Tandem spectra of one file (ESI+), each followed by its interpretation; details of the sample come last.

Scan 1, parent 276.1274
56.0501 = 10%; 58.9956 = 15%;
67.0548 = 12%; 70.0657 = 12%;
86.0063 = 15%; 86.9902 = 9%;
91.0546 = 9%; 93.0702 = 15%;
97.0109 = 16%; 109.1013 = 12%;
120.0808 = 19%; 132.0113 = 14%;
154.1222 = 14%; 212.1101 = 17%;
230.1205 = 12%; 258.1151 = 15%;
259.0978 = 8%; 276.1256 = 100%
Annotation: Tentatively 2-(7-carboxyheptyl)-1,3-thiazolidine-4-carboxylic acid, O=C(O)CCCCCCCC1NC(C(=O)O)CS1 (C12H21NO4S, [M+H]+). Likely class: Carboxylic acids and derivatives. RT 2.3 min.
Chance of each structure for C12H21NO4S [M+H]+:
- 0.67 2-(7-carboxyheptyl)-1,3-thiazolidine-4-carboxylic acid, O=C(O)CCCCCCCC1NC(C(=O)O)CS1
- 0.33 something else
Peak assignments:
- m/z 56.0501 C3H6N+
- m/z 58.9956 C2H3S+
- m/z 67.0548 C5H7+
- m/z 70.0657 C4H8N+
- m/z 86.0063 C3H4NS+
- m/z 86.9902 C3H3OS+
- m/z 91.0546 C7H7+
- m/z 93.0702 C7H9+
- m/z 97.0109 C5H5S+
- m/z 109.1013 C8H13+
- m/z 120.0808 C8H10N+
- m/z 132.0113 C4H6NO2S+
- m/z 154.1222 C9H16NO+
- m/z 212.1101 C11H18NOS+ (loss of CH2O2 + H2O)
- m/z 230.1205 C11H20NO2S+ (loss of CH2O2)
- m/z 258.1151 C12H20NO3S+ (loss of H2O)
- m/z 276.1256 precursor

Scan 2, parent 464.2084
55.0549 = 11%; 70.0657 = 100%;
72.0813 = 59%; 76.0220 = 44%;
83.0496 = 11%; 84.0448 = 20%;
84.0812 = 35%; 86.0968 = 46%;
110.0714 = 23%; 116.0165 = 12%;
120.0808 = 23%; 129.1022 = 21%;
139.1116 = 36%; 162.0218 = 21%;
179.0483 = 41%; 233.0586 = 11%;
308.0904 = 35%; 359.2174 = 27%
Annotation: Likely 4-hydroxynonenal glutathione, CCCCCC(O)C(CC=O)SCC(NC(=O)CCC(N)C(=O)O)C(=O)NCC(=O)O or a close isomer (C19H33N3O8S, [M+H]+). A better scan would help confirm this. RT 2.3 min.
Chance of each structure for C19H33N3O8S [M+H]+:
- 0.30 GSHNA, CCCCCC1OC(O)CC1SCC(NC(=O)CCC(N)C(=O)O)C(=O)NCC(=O)O
- 0.24 4-hydroxynonenal glutathione, CCCCCC(O)C(CC=O)SCC(NC(=O)CCC(N)C(=O)O)C(=O)NCC(=O)O
- 0.46 something else
Peak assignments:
- m/z 55.0549 C4H7+
- m/z 70.0657 C4H8N+
- m/z 72.0813 C4H10N+
- m/z 76.0220 C2H6NS+
- m/z 83.0496 C5H7O+
- m/z 84.0448 C4H6NO+
- m/z 84.0812 C5H10N+
- m/z 86.0968 C5H12N+
- m/z 110.0714 C5H8N3+
- m/z 116.0165 C4H6NOS+
- m/z 120.0808 C8H10N+
- m/z 129.1022 C6H13N2O+
- m/z 139.1116 C9H15O+
- m/z 162.0218 C5H8NO3S+
- m/z 179.0483 C5H11N2O3S+
- m/z 308.0904 C10H18N3O6S+
- m/z 359.2174 C17H31N2O6+

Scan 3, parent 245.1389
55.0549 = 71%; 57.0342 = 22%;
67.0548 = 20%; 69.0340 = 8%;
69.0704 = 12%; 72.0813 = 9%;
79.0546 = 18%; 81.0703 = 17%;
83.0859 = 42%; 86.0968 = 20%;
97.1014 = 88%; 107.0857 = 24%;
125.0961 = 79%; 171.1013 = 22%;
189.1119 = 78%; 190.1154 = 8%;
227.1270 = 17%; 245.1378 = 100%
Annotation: Precursor loses C6H10O5 to 83.0859. Small ions: 107.0857 C8H11+, 97.1014 C7H13+, 86.0968 C5H12N+, 83.0859 C6H11+, 81.0703 C6H9+, 79.0546 C6H7+, 72.0813 C4H10N+, 69.0704 C5H9+, 69.0340 C4H5O+, 67.0548 C5H7+, 57.0342 C3H5O+, 55.0549 C4H7+. Possible markers: 86.0968 (leucine or isoleucine immonium). RT 2.4 min.

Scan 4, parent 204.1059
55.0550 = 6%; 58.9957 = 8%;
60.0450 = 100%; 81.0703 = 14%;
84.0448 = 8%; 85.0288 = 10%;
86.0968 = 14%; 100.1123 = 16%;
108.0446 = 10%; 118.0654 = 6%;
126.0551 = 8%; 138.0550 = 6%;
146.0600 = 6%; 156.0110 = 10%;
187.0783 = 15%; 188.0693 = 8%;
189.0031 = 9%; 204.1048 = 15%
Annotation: C9H18NO2S+; most likely C9H17NO2S as [M+H]+. No structure assigned. A better scan would help confirm this. RT 2.4 min.
Chance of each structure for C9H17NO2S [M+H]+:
- 0.33 2-pentyl-1,3-thiazolidine-4-carboxylic acid, CCCCCC1NC(C(=O)O)CS1
- 0.05 2-pentan-2-yl-1,3-thiazolidine-4-carboxylic acid, CCCC(C)C1NC(C(=O)O)CS1
- 0.62 something else
Peak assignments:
- m/z 55.0550 C4H7+
- m/z 58.9957 C2H3S+
- m/z 60.0450 C2H6NO+
- m/z 81.0703 C6H9+
- m/z 84.0448 C4H6NO+
- m/z 85.0288 C4H5O2+
- m/z 86.0968 C5H12N+
- m/z 100.1123 C6H14N+
- m/z 108.0446 C6H6NO+ (loss of C3H12OS)
- m/z 118.0654 C8H8N+ (loss of CH10O2S)
- m/z 126.0551 C6H8NO2+ (loss of C3H10S)
- m/z 187.0783 C9H15O2S+ (loss of NH3)
- m/z 204.1048 precursor

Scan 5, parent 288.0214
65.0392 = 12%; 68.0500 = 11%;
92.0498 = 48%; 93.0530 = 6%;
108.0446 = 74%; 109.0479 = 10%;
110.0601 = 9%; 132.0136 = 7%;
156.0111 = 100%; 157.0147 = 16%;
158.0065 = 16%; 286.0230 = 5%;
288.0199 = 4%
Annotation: Tentatively Cc1onc(NS(=O)(=O)c2ccc(N)cc2)c1Cl (C10H10ClN3O3S, [M+H]+). A better scan would help confirm this. RT 2.4 min.
Chance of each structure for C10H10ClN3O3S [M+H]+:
- 0.53 Cc1onc(NS(=O)(=O)c2ccc(N)cc2)c1Cl
- 0.47 something else
Peak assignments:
- m/z 65.0392 C5H5+
- m/z 68.0500 C4H6N+
- m/z 92.0498 C6H6N+
- m/z 108.0446 C6H6NO+
- m/z 110.0601 C6H8NO+
- m/z 156.0111 C6H6NO2S+
- m/z 288.0199 precursor

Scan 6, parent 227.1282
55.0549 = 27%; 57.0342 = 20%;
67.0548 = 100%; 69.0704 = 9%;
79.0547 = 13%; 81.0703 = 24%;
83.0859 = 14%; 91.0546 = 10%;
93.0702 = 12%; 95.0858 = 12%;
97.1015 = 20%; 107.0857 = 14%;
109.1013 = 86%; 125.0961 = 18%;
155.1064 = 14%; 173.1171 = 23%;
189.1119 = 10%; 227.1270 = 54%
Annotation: Composition C12H19O4+; not identified further. A better scan would help confirm this. RT 2.4 min.
Peak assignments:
- m/z 55.0549 C4H7+
- m/z 57.0342 C3H5O+
- m/z 67.0548 C5H7+
- m/z 69.0704 C5H9+
- m/z 79.0547 C6H7+
- m/z 81.0703 C6H9+
- m/z 83.0859 C6H11+
- m/z 91.0546 C7H7+
- m/z 93.0702 C7H9+
- m/z 95.0858 C7H11+
- m/z 97.1015 C7H13+
- m/z 107.0857 C8H11+
- m/z 109.1013 C8H13+
- m/z 125.0961 C8H13O+
- m/z 155.1064 C9H15O2+ (loss of C3H4O2)
- m/z 173.1171 C9H17O3+ (loss of C3H2O)
- m/z 189.1119 C9H17O4+ (loss of C3H2)
- m/z 227.1270 precursor

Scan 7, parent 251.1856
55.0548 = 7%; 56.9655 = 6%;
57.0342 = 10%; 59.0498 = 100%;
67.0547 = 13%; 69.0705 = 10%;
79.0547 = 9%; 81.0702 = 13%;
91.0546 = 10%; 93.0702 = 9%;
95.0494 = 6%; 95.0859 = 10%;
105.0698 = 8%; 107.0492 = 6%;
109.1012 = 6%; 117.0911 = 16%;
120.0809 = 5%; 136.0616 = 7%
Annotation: C12H27O5+; most likely C12H26O5 as [M+H]+. No structure assigned. A better scan would help confirm this. RT 2.4 min.
Chance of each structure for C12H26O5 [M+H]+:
- 0.23 Tetrapropylene glycol, CC(O)COC(C)COC(C)COC(C)CO
- 0.03 CC(O)COCC(C)OC(C)COCC(C)O
- 0.74 something else
Peak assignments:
- m/z 55.0548 C4H7+
- m/z 57.0342 C3H5O+
- m/z 59.0498 C3H7O+
- m/z 67.0547 C5H7+
- m/z 69.0705 C5H9+
- m/z 79.0547 C6H7+
- m/z 81.0702 C6H9+
- m/z 91.0546 C7H7+
- m/z 93.0702 C7H9+
- m/z 95.0494 C6H7O+
- m/z 95.0859 C7H11+
- m/z 105.0698 C8H9+
- m/z 107.0492 C7H7O+
- m/z 109.1012 C8H13+
- m/z 117.0911 C6H13O2+

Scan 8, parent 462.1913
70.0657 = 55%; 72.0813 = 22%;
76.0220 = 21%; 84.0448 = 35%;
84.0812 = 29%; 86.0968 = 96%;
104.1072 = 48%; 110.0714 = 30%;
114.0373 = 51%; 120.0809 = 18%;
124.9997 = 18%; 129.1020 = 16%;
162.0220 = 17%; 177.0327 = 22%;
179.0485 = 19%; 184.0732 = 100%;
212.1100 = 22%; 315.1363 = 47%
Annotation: Small ions: 120.0809 C8H10N+, 110.0714 C5H8N3+, 104.1072 C5H14NO+, 86.0968 C5H12N+, 84.0812 C5H10N+, 84.0448 C4H6NO+, 72.0813 C4H10N+, 70.0657 C4H8N+. Possible markers: 120.0809 (phenylalanine immonium), 110.0714 (histidine immonium), 104.1072 (choline). Tentative formulas, best first: C19H32N3O8S+ (96% of fragment height). RT 2.4 min.

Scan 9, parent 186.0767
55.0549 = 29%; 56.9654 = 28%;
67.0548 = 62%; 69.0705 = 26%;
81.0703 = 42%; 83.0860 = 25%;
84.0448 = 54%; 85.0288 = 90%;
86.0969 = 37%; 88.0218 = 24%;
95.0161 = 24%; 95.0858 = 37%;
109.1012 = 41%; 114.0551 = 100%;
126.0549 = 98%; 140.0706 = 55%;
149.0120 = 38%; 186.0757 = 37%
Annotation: Tentative composition C8H12NO4+. RT 2.4 min.
Peak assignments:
- m/z 55.0549 C4H7+
- m/z 67.0548 C5H7+
- m/z 69.0705 C5H9+
- m/z 81.0703 C6H9+
- m/z 83.0860 C6H11+
- m/z 84.0448 C4H6NO+
- m/z 85.0288 C4H5O2+
- m/z 86.0969 C5H12N+ (loss of C3O4)
- m/z 95.0858 C7H11+ (loss of CHNO4)
- m/z 114.0551 C5H8NO2+ (loss of C3H4O2)
- m/z 126.0549 C6H8NO2+ (loss of C2H4O2)
- m/z 140.0706 C7H10NO2+ (loss of CH2O2)
- m/z 186.0757 precursor

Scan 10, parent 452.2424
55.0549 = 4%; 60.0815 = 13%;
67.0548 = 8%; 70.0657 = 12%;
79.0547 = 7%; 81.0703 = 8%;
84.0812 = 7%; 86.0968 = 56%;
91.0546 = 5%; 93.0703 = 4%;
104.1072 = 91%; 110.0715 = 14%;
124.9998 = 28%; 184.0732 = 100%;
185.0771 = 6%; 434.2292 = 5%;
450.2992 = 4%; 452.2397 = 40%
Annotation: C20H39NO8P+; most likely C20H38NO8P as [M+H]+. No structure assigned. Likely class: Glycerophospholipids. RT 2.5 min.
Peak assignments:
- m/z 55.0549 C4H7+
- m/z 60.0815 C3H10N+
- m/z 67.0548 C5H7+
- m/z 70.0657 C4H8N+
- m/z 79.0547 C6H7+
- m/z 81.0703 C6H9+
- m/z 84.0812 C5H10N+
- m/z 86.0968 C5H12N+
- m/z 91.0546 C7H7+
- m/z 93.0703 C7H9+
- m/z 104.1072 C5H14NO+
- m/z 124.9998 C2H6O4P+
- m/z 184.0732 C5H15NO4P+
- m/z 434.2292 C20H37NO7P+ (loss of H2O)
- m/z 452.2397 precursor

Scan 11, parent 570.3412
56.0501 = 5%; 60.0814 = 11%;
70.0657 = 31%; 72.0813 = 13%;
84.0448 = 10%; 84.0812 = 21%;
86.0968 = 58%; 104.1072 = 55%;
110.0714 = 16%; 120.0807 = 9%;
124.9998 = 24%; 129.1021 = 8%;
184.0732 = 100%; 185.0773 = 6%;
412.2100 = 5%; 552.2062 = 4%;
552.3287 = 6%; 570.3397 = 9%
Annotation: A weak lead: LPC 18:1;O3, C26H52NO10P, [M+H]+. RT 2.5 min.
Peak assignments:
- m/z 56.0501 C3H6N+
- m/z 60.0814 C3H10N+
- m/z 70.0657 C4H8N+
- m/z 72.0813 C4H10N+
- m/z 84.0448 C4H6NO+
- m/z 84.0812 C5H10N+
- m/z 86.0968 C5H12N+
- m/z 104.1072 C5H14NO+
- m/z 120.0807 C8H10N+
- m/z 124.9998 C2H6O4P+
- m/z 184.0732 C5H15NO4P+
- m/z 412.2100 C17H35NO8P+
- m/z 552.3287 C26H51NO9P+ (loss of H2O)
- m/z 570.3397 precursor

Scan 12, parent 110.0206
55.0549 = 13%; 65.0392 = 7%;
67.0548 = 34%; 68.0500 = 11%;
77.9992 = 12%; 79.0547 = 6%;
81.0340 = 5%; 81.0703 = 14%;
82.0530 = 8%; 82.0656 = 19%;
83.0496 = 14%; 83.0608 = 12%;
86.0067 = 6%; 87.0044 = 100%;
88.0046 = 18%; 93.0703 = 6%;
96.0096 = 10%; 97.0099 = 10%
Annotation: Reads as magnesium adduct ion (MgC2H4N3O+). A better scan would help confirm this. RT 2.5 min.

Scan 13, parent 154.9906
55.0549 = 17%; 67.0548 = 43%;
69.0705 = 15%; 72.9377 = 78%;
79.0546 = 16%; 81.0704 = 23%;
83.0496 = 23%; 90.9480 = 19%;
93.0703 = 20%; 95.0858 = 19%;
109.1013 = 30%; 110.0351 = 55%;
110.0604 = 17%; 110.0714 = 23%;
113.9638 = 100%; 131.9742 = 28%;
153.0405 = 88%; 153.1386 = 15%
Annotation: Reads as iron adduct ion (FeC4H7N2O+). RT 2.5 min.

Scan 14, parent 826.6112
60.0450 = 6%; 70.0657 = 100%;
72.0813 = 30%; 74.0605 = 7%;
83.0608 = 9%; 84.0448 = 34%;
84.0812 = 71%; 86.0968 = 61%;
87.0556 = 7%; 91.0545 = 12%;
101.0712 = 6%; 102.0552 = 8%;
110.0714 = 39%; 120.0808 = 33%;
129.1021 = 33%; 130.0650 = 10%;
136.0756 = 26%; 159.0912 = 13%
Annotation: Small ions: 159.0912 C10H11N2+, 130.0650 C9H8N+, 120.0808 C8H10N+, 110.0714 C5H8N3+, 102.0552 C4H8NO2+, 101.0712 C4H9N2O+, 91.0545 C7H7+, 87.0556 C3H7N2O+, 86.0968 C5H12N+, 84.0812 C5H10N+, 84.0448 C4H6NO+, 83.0608 C4H7N2+, 74.0605 C3H8NO+, 72.0813 C4H10N+, 70.0657 C4H8N+, 60.0450 C2H6NO+. Possible markers: 120.0808 (phenylalanine immonium), 110.0714 (histidine immonium), 86.0968 (leucine or isoleucine immonium). RT 2.5 min.

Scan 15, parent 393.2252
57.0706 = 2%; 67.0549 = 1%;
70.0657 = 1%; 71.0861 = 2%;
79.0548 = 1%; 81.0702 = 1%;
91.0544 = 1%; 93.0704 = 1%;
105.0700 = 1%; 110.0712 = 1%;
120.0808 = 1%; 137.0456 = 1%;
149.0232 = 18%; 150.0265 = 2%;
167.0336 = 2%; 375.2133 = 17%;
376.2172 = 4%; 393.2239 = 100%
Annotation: Tentative composition C20H34NaO6+. RT 2.5 min.
Peak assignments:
- m/z 57.0706 C4H9+
- m/z 67.0549 C5H7+
- m/z 71.0861 C5H11+
- m/z 79.0548 C6H7+
- m/z 81.0702 C6H9+
- m/z 91.0544 C7H7+
- m/z 93.0704 C7H9+
- m/z 105.0700 C8H9+
- m/z 137.0456 C4H9O5+
- m/z 149.0232 C8H5O3+
- m/z 167.0336 C8H7O4+
- m/z 375.2133 C20H32NaO5+ (loss of H2O)
- m/z 393.2239 precursor

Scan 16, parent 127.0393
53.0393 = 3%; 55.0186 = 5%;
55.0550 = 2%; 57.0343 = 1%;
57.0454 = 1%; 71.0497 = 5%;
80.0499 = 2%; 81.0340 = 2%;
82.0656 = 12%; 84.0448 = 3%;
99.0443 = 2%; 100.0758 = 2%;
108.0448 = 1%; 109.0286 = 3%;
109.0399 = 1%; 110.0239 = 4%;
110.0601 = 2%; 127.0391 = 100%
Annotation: Tentative composition C6H7O3+. RT 2.5 min.

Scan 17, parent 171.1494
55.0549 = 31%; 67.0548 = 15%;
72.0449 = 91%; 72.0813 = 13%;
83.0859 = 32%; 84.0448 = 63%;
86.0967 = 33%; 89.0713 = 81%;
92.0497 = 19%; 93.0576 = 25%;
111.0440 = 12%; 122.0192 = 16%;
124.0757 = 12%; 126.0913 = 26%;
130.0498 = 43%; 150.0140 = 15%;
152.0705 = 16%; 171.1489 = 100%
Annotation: Tentative composition C9H19N2O+. RT 2.5 min.
Peak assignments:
- m/z 55.0549 C4H7+
- m/z 67.0548 C5H7+
- m/z 72.0449 C3H6NO+ (loss of C6H13N)
- m/z 72.0813 C4H10N+ (loss of C5H9NO)
- m/z 83.0859 C6H11+ (loss of C3H8N2O)
- m/z 84.0448 C4H6NO+ (loss of C5H13N)
- m/z 86.0967 C5H12N+ (loss of C4H7NO)
- m/z 89.0713 C3H9N2O+ (loss of C6H10)
- m/z 92.0497 C6H6N+ (loss of C3H13NO)
- m/z 93.0576 C6H7N+•
- m/z 126.0913 C7H12NO+ (loss of C2H7N)
- m/z 171.1489 precursor

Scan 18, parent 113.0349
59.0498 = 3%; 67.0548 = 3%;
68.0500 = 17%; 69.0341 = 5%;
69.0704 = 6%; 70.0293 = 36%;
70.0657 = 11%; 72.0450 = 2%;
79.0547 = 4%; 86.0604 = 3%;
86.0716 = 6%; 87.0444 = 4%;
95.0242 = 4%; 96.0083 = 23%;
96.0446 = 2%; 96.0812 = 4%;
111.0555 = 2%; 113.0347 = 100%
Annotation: Tentatively Uracil, O=c1cc[nH]c(=O)[nH]1 (C4H4N2O2, [M+H]+). Likely class: Diazines. RT 2.5 min.
Chance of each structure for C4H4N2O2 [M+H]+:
- 0.56 Uracil, O=c1cc[nH]c(=O)[nH]1
- 0.44 something else
Peak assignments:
- m/z 70.0293 C3H4NO+ (loss of HNCO)
- m/z 95.0242 C4H3N2O+ (loss of H2O)
- m/z 96.0083 C4H2NO2+ (loss of NH3)
- m/z 113.0347 precursor

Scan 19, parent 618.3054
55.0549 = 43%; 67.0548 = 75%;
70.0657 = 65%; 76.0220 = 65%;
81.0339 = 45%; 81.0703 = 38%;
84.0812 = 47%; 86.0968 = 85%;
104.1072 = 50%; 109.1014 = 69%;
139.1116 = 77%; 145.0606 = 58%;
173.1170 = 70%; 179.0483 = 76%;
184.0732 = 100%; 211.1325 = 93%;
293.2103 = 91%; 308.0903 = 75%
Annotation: Small ions: 145.0606 C5H9N2O3+, 109.1014 C8H13+, 104.1072 C5H14NO+, 86.0968 C5H12N+, 84.0812 C5H10N+, 81.0703 C6H9+, 81.0339 C5H5O+, 70.0657 C4H8N+, 67.0548 C5H7+, 55.0549 C4H7+. Possible markers: 104.1072 (choline), 84.0812 (lysine or pipecolate immonium), 70.0657 (proline immonium). RT 2.6 min.

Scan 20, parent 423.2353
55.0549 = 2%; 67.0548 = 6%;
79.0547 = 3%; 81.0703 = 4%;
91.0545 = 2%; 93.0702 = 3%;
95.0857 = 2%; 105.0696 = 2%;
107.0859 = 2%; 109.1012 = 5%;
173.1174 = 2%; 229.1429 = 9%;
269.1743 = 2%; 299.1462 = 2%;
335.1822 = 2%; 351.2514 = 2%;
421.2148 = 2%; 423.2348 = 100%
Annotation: Tentative composition C21H36NaO7+. RT 2.6 min.
Peak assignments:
- m/z 55.0549 C4H7+
- m/z 67.0548 C5H7+
- m/z 79.0547 C6H7+
- m/z 81.0703 C6H9+
- m/z 91.0545 C7H7+
- m/z 93.0702 C7H9+
- m/z 95.0857 C7H11+
- m/z 105.0696 C8H9+
- m/z 107.0859 C8H11+
- m/z 109.1012 C8H13+
- m/z 173.1174 C9H17O3+
- m/z 229.1429 C12H21O4+
- m/z 299.1462 C13H24NaO6+
- m/z 335.1822 C17H28NaO5+ (loss of C4H8O2)
- m/z 351.2514 C19H36NaO4+ (loss of C2O3)
- m/z 423.2348 precursor

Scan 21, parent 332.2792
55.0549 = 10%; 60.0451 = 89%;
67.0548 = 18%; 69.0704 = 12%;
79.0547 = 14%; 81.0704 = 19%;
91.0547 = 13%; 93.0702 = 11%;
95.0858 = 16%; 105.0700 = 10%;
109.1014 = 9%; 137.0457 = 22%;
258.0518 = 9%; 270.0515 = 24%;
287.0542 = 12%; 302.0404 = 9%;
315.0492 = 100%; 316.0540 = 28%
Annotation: C18H38NO4+; most likely C18H37NO4 as [M+H]+. No structure assigned. RT 2.6 min.
Peak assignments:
- m/z 55.0549 C4H7+
- m/z 60.0451 C2H6NO+
- m/z 67.0548 C5H7+
- m/z 69.0704 C5H9+
- m/z 79.0547 C6H7+
- m/z 81.0704 C6H9+
- m/z 91.0547 C7H7+
- m/z 93.0702 C7H9+
- m/z 95.0858 C7H11+
- m/z 105.0700 C8H9+
- m/z 109.1014 C8H13+

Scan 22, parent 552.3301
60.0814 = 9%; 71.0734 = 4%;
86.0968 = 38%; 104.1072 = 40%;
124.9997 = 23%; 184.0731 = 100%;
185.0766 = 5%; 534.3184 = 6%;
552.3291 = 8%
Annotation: A weak lead: LPC 18:2;O2, C26H50NO9P, [M+H]+. RT 2.6 min.
Peak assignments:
- m/z 60.0814 C3H10N+
- m/z 86.0968 C5H12N+
- m/z 104.1072 C5H14NO+
- m/z 124.9997 C2H6O4P+
- m/z 184.0731 C5H15NO4P+
- m/z 534.3184 C26H49NO8P+ (loss of H2O)
- m/z 552.3291 precursor

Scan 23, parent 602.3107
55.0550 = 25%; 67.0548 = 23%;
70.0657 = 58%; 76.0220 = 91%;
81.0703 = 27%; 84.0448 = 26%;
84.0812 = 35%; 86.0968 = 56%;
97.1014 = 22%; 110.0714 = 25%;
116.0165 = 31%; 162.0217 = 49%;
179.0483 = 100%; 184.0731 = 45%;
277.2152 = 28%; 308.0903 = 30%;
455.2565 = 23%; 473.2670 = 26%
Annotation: Small ions: 110.0714 C5H8N3+, 97.1014 C7H13+, 86.0968 C5H12N+, 84.0812 C5H10N+, 84.0448 C4H6NO+, 81.0703 C6H9+, 70.0657 C4H8N+, 67.0548 C5H7+, 55.0550 C4H7+. Possible markers: 110.0714 (histidine immonium), 84.0812 (lysine or pipecolate immonium), 84.0448 (glutamate or glutamine fragment). RT 2.6 min.

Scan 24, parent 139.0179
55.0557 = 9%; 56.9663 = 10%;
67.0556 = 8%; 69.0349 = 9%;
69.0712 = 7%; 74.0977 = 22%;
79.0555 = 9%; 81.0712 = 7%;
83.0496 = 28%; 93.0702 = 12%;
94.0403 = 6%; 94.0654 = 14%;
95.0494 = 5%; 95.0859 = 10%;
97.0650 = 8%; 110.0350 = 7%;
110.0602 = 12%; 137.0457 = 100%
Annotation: Unassigned. RT 2.6 min.

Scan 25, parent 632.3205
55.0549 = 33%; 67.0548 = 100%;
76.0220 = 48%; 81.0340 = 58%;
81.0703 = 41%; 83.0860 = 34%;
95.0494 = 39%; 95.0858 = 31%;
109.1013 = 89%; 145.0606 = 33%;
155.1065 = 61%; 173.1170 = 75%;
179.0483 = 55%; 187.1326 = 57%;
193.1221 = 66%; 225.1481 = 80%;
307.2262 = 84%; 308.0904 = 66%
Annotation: Small ions: 145.0606 C5H9N2O3+, 109.1013 C8H13+, 95.0858 C7H11+, 95.0494 C6H7O+, 83.0860 C6H11+, 81.0703 C6H9+, 81.0340 C5H5O+, 67.0548 C5H7+, 55.0549 C4H7+. RT 2.6 min.

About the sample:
Organism: Mus musculus
Instrument: Q Exactive Plus
Material: oesophagus
Treatment: infected, benznidazole
Time: 17 days after infection
Strain: C3H/HeJ
Method: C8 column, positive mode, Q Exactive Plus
Health: acute Chagas disease
Study: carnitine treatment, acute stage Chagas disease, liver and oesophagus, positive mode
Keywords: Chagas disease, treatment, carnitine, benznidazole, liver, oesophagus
